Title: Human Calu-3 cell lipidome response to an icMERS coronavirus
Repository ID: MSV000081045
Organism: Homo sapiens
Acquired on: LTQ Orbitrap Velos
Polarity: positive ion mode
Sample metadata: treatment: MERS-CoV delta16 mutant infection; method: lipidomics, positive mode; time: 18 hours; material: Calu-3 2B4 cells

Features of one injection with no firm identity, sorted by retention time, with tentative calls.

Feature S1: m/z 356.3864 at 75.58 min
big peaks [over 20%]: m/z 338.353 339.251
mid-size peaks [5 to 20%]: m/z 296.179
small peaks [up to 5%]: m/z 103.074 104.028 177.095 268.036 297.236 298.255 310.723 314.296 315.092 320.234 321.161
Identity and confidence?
Ion formula probably C23H50NO+. (p = 0.57)

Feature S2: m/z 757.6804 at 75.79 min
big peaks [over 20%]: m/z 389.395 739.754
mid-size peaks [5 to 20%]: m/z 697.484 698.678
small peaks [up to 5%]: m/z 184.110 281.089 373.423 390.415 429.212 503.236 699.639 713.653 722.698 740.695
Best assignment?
Ion formula probably C51H90NaO2+. This ion alone may not settle the call. Much of the strong signal is not assigned to this ion.

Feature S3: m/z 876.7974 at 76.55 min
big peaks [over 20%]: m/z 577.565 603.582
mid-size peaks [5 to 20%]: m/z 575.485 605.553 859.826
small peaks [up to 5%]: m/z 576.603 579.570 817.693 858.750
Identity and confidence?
Composition C55H106NO6+; not identified further. A better scan would help confirm this.

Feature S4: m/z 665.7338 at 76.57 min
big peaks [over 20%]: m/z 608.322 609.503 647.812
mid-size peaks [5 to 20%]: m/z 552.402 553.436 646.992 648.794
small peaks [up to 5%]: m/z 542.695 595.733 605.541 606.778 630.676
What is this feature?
Likely inorganic or metal-containing ion. (p = 0.65)

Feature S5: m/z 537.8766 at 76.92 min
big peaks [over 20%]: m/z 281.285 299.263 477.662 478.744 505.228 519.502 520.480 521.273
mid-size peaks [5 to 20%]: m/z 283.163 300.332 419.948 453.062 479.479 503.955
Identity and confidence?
Likely inorganic or metal-containing ion. A better scan would help confirm this. (p = 0.78)

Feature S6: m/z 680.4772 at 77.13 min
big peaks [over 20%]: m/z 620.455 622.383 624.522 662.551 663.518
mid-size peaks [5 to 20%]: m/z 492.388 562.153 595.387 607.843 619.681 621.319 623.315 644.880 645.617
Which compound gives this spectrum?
Ion formula probably C42H67NO4P+. This ion alone may not settle the call.

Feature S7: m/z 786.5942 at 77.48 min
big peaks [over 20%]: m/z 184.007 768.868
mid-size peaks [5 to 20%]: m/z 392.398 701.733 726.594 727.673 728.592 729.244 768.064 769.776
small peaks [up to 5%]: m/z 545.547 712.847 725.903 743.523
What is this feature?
Ion formula probably C44H85NO8P+. A better scan would help confirm this. (p = 0.63).
Assigned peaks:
- m/z 728.592 C42H83NO6P+ (C2H2O2 lost)

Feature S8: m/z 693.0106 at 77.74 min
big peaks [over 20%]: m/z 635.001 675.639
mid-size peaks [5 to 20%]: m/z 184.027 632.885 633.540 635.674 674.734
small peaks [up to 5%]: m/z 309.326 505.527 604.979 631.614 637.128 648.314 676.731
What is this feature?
Likely inorganic or metal-containing ion. (p = 0.65)

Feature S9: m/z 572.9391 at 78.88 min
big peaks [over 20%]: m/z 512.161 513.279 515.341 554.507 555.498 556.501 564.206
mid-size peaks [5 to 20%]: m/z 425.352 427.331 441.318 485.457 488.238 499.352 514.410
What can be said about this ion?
Likely inorganic or metal-containing ion. A better scan would help confirm this. (p = 0.78)

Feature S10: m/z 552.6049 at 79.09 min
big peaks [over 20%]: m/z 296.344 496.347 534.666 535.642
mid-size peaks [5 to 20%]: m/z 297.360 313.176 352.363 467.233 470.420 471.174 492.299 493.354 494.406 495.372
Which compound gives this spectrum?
Ion formula probably C37H78NO+. A better scan would help confirm this.

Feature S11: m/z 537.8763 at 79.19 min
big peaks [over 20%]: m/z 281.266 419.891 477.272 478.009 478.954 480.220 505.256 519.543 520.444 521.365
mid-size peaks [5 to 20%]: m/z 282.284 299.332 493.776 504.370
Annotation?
Likely inorganic or metal-containing ion. A better scan would help confirm this. (p = 0.78)

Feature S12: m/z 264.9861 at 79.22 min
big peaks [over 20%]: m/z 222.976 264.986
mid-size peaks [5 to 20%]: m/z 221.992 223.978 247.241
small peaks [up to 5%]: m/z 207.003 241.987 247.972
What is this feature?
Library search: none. Ranked ion formulas (unconfirmed): C4H11O9P2+ (28% of fragment height). Precursor loses C2H2O to 222.976.

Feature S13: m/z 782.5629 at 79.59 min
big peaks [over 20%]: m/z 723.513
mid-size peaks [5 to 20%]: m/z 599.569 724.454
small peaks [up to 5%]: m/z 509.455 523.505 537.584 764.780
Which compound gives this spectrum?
Composition C42H82NNaO8P+; not identified further. A better scan would help confirm this.

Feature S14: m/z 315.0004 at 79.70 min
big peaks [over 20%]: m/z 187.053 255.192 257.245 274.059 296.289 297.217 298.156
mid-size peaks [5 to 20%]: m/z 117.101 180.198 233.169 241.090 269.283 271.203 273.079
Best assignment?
Likely inorganic or metal-containing ion. A better scan would help confirm this. (p = 0.78)

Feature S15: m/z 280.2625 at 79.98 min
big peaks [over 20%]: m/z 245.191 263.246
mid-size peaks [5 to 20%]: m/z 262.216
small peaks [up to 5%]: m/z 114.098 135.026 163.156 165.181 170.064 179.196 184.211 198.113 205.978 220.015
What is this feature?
Composition C18H34NO+; not identified further. A better scan would help confirm this. Much of the strong signal is not assigned to this ion.

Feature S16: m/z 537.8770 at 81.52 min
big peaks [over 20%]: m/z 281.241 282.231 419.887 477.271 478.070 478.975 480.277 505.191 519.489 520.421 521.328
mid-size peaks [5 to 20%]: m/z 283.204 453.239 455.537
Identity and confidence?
Likely inorganic or metal-containing ion. A better scan would help confirm this. (p = 0.78)

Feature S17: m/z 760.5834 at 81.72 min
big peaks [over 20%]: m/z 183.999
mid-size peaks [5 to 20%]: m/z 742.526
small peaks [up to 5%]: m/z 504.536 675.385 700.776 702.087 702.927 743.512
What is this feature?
Ion formula probably C42H83NO8P+. A better scan would help confirm this.

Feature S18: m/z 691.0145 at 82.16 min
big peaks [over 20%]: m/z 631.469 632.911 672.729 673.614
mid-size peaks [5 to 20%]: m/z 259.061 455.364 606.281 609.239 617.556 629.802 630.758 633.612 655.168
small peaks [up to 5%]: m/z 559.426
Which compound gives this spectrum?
Likely inorganic or metal-containing ion. A better scan would help confirm this. (p = 0.78)

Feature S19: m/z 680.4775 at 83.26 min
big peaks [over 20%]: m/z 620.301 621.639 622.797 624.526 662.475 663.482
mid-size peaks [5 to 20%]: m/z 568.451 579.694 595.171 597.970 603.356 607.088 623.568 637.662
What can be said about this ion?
Ion formula probably C42H67NO4P+. This ion alone may not settle the call.

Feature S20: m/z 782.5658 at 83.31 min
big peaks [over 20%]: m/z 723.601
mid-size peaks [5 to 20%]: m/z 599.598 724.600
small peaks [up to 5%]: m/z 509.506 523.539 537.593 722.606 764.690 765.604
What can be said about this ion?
Ion formula probably C42H82NNaO8P+. A better scan would help confirm this.

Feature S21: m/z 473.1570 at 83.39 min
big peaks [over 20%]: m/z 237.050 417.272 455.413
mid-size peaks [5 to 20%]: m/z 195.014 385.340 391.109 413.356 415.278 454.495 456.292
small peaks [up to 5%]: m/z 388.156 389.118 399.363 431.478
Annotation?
Ion formula probably C23H26ClN4O5+. A better scan would help confirm this.

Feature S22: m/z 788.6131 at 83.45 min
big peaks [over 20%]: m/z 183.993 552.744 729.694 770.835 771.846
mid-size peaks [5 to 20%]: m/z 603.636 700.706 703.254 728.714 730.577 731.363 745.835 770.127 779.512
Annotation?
Ion formula probably C44H87NO8P+.

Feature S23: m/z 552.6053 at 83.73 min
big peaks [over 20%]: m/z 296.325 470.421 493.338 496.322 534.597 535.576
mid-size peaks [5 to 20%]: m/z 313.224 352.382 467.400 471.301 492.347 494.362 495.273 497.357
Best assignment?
Ion formula probably C37H78NO+.

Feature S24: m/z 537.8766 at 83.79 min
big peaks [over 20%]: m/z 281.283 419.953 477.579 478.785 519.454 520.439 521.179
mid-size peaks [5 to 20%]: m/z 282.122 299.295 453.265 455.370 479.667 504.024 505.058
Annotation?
Likely inorganic or metal-containing ion. A better scan would help confirm this. (p = 0.78)

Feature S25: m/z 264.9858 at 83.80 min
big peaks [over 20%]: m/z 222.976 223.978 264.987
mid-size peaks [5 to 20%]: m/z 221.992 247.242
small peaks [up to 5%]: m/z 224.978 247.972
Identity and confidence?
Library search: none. Ranked ion formulas (unconfirmed): C4H11O9P2+ (31% of fragment height). Precursor loses C2H2O to 222.976.

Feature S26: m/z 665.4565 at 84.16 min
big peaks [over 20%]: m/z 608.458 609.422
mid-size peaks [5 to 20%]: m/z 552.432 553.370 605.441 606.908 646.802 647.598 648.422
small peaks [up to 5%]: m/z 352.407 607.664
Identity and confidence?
[M+H]+ of C42H63O4P; best candidate, uncertain: Tris(2,4-di-tert-butylphenyl)phosphate, CC(C)(C)c1ccc(OP(=O)(Oc2ccc(C(C)(C)C)cc2C(C)(C)C)Oc2ccc(C(C)(C)C)cc2C(C)(C)C)c(C(C)(C)C)c1. The selected precursor is its M+2 isotope peak. (p = 0.63)

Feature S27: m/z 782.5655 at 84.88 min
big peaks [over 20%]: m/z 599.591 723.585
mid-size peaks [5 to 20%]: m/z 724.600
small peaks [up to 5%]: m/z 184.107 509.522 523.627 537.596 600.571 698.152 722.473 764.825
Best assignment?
Ion formula probably C44H81NO8P+. A better scan would help confirm this. Much of the strong signal is not assigned to this ion.

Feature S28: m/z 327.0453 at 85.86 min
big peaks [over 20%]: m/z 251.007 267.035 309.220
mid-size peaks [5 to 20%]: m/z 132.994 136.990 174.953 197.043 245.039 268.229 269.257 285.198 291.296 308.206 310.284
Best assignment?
Ion formula probably C13H15N2O4S2+. A better scan would help confirm this. Much of the strong signal is not assigned to this ion.

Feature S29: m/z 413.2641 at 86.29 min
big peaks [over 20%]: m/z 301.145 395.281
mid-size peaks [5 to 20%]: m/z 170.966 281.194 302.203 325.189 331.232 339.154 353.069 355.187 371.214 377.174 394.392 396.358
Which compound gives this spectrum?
Ion formula probably C24H38NaO4+.
